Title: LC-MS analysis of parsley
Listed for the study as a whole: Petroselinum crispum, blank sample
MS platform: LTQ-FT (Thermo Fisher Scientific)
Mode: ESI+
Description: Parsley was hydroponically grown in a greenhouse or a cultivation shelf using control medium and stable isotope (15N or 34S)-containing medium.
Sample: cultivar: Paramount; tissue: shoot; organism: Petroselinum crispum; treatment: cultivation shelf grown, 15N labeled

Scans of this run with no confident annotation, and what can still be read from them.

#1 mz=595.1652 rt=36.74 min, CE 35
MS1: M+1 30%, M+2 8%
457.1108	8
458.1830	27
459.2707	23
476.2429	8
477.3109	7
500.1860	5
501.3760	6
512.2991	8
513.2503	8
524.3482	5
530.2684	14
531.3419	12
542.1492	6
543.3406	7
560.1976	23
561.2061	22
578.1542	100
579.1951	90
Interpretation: Best ion formula, uncertain: C27H31O15+. Some main peaks are unassigned, so the spectrum may be mixed.

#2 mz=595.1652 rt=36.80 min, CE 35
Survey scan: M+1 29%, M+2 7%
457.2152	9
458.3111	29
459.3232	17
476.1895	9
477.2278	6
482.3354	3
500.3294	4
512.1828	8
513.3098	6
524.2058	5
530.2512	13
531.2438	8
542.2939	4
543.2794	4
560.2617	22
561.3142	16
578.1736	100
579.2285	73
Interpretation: Best ion formula, uncertain: C27H31O15+. This scan alone may not settle the call. Some main peaks are unassigned, so the spectrum may be mixed.

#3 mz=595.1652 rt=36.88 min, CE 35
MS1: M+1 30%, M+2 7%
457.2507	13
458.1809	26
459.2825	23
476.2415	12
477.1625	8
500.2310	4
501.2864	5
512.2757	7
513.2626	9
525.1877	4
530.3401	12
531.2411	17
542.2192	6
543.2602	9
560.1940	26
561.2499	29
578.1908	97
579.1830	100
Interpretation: Best ion formula, uncertain: C27H31O15+. Some main peaks are unassigned, so the spectrum may be mixed.

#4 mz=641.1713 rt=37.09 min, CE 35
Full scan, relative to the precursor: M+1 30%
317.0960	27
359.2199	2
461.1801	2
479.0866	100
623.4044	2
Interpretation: Best ion formula, uncertain: C28H33O17+. This scan alone may not settle the call.

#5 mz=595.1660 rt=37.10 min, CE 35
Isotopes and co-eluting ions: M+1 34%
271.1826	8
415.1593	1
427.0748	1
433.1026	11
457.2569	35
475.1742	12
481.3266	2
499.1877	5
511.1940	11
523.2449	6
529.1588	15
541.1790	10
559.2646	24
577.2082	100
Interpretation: Best ion formula, uncertain: C27H31O15+. This scan alone may not settle the call. Some main peaks are unassigned, so the spectrum may be mixed.

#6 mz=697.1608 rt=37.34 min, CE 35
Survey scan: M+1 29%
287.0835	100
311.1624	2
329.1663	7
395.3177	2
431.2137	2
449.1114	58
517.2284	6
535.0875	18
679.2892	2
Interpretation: The ion is C30H33O19+. This scan alone may not settle the call.

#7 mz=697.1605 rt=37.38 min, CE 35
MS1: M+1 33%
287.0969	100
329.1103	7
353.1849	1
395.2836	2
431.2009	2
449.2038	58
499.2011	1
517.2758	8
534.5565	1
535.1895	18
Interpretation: C30H33O19+; most likely C30H32O19 as [M+H]+. No structure assigned. Class: Flavonoids. This scan alone may not settle the call. Estimated probability 0.87.
Ranked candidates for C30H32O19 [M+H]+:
- 10% Kaempferol 3-(6''-malonylglucoside)-7-glucoside, O=C(O)CC(=O)OCC1OC(Oc2c(-c3ccc(O)cc3)oc3cc(OC4OC(CO)C(O)C(O)C4O)cc(O)c3c2=O)C(O)C(O)C1O
- 6% O=C(O)CC(=O)OCC1OC(Oc2c(-c3ccc(OC4OC(CO)C(O)C(O)C4O)cc3)oc3cc(O)cc(O)c3c2=O)C(O)C(O)C1O (in silico)
- 84% something else

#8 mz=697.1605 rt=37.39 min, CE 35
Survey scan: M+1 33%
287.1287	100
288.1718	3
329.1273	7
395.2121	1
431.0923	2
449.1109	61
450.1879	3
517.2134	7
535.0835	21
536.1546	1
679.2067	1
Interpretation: C30H33O19+; most likely C30H32O19 as [M+H]+. No structure assigned. Class: Flavonoids. This scan alone may not settle the call. Estimated probability 0.87.
Ranked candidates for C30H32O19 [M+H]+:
- 10% Kaempferol 3-(6''-malonylglucoside)-7-glucoside, O=C(O)CC(=O)OCC1OC(Oc2c(-c3ccc(O)cc3)oc3cc(OC4OC(CO)C(O)C(O)C4O)cc(O)c3c2=O)C(O)C(O)C1O
- 6% O=C(O)CC(=O)OCC1OC(Oc2c(-c3ccc(OC4OC(CO)C(O)C(O)C4O)cc3)oc3cc(O)cc(O)c3c2=O)C(O)C(O)C1O (in silico)
- 84% something else

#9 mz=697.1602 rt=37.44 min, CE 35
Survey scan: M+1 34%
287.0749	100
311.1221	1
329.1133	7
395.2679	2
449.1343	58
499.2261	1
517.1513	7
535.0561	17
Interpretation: The ion is C30H33O19+. This scan alone may not settle the call.

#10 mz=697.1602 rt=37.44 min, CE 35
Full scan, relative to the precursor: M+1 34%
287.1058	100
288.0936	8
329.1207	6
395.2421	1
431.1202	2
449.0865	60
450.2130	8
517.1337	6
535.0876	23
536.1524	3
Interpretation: C30H33O19+; most likely C30H32O19 as [M+H]+. No structure assigned. Class: Flavonoids. This scan alone may not settle the call. Estimated probability 0.87.
Ranked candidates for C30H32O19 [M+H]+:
- 10% Kaempferol 3-(6''-malonylglucoside)-7-glucoside, O=C(O)CC(=O)OCC1OC(Oc2c(-c3ccc(O)cc3)oc3cc(OC4OC(CO)C(O)C(O)C4O)cc(O)c3c2=O)C(O)C(O)C1O
- 6% O=C(O)CC(=O)OCC1OC(Oc2c(-c3ccc(OC4OC(CO)C(O)C(O)C4O)cc3)oc3cc(O)cc(O)c3c2=O)C(O)C(O)C1O (in silico)
- 84% something else

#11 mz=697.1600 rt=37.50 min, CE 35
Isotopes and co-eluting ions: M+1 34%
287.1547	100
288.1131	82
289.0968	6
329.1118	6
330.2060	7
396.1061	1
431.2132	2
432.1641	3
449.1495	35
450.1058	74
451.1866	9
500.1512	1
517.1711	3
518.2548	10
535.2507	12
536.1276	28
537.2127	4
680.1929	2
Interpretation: The ion is C30H33O19+. This scan alone may not settle the call.

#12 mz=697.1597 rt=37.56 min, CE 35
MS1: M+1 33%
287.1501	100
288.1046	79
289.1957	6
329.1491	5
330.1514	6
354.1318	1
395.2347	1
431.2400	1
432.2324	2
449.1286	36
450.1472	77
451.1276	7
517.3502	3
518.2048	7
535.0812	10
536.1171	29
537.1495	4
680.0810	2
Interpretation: Best ion formula, uncertain: C30H33O19+. This scan alone may not settle the call. Estimated probability 0.75.

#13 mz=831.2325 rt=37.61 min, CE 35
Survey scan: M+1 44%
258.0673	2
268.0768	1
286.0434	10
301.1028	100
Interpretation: Best ion formula, uncertain: C39H43O20+. This scan alone may not settle the call.

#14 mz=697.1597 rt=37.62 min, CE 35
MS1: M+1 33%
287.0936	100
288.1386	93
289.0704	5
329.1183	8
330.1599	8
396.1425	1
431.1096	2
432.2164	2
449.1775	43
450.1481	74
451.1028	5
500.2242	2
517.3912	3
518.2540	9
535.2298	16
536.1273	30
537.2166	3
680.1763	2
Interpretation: Best ion formula, uncertain: C30H33O19+. This scan alone may not settle the call.

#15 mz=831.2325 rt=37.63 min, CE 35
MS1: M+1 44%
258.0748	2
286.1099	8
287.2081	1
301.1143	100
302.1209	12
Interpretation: Best ion formula, uncertain: C39H43O20+. This scan alone may not settle the call. Estimated probability 0.70.
Ranked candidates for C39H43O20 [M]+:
- 17% Alatanin 2, COc1cc(-c2[o+]c3cc(O)cc(O)c3cc2OC2OC(COC3OC(CO)C(O)C(O)C3O)C(OC(=O)C=Cc3cc(OC)c(O)c(OC)c3)C(O)C2O)ccc1O
- 83% something else

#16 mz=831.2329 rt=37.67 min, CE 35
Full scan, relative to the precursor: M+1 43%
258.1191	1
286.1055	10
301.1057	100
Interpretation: Best ion formula, uncertain: C39H43O20+. This scan alone may not settle the call. Estimated probability 0.70.
Ranked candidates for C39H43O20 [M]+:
- 17% Alatanin 2, COc1cc(-c2[o+]c3cc(O)cc(O)c3cc2OC2OC(COC3OC(CO)C(O)C(O)C3O)C(OC(=O)C=Cc3cc(OC)c(O)c(OC)c3)C(O)C2O)ccc1O
- 83% something else

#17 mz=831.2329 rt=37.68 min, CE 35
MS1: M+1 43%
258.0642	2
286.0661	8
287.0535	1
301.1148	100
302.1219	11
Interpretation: Best ion formula, uncertain: C39H43O20+. This scan alone may not settle the call.

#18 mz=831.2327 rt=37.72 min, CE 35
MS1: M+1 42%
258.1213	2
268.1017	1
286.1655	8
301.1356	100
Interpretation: Best ion formula, uncertain: C39H43O20+. This scan alone may not settle the call. Some main peaks are unassigned, so the spectrum may be mixed.

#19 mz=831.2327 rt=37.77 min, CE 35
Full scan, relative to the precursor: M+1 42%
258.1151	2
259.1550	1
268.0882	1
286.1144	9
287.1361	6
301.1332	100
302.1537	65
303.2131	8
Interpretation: Best ion formula, uncertain: C39H43O20+. This scan alone may not settle the call. Some main peaks are unassigned, so the spectrum may be mixed.

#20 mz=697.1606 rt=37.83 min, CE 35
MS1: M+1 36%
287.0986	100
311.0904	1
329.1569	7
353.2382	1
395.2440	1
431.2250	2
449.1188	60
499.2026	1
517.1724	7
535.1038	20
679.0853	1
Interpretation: Likely Kaempferol 3-(6''-malonylglucoside)-7-glucoside, O=C(O)CC(=O)OCC1OC(Oc2c(-c3ccc(O)cc3)oc3cc(OC4OC(CO)C(O)C(O)C4O)cc(O)c3c2=O)C(O)C(O)C1O or a close isomer (C30H32O19, [M+H]+). This scan alone may not settle the call. Estimated probability 0.70.
Ranked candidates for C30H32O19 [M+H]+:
- 14% Kaempferol 3-(6''-malonylglucoside)-7-glucoside, O=C(O)CC(=O)OCC1OC(Oc2c(-c3ccc(O)cc3)oc3cc(OC4OC(CO)C(O)C(O)C4O)cc(O)c3c2=O)C(O)C(O)C1O
- 86% something else

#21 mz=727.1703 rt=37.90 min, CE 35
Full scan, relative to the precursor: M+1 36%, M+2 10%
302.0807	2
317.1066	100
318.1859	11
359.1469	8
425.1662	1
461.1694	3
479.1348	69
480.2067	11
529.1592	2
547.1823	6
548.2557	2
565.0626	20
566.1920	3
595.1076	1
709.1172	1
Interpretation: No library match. Formula candidates: C25H36N4O19P+ 0.09.

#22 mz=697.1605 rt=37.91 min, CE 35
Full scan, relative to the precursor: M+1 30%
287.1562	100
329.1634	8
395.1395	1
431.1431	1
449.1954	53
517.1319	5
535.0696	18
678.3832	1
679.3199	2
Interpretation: Best ion formula, uncertain: C30H33O19+. This scan alone may not settle the call. Some main peaks are unassigned, so the spectrum may be mixed.

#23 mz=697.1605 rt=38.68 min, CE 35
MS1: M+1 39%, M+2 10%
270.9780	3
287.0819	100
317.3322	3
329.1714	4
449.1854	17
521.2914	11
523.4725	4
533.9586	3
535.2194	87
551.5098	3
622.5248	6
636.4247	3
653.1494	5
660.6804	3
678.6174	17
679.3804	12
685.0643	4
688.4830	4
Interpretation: Best ion formula, uncertain: C30H33O19+. This scan alone may not settle the call. Some main peaks are unassigned, so the spectrum may be mixed.

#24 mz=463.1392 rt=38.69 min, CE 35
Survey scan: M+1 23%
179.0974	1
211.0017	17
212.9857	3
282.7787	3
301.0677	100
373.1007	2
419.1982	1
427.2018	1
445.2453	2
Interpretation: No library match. Formula: undetermined.

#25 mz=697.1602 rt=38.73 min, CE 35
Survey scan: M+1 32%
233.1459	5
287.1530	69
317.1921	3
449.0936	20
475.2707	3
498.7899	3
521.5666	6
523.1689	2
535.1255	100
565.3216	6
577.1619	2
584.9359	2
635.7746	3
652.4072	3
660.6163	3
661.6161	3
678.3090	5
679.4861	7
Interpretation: Best ion formula, uncertain: C30H33O19+. This scan alone may not settle the call. Estimated probability 0.80.
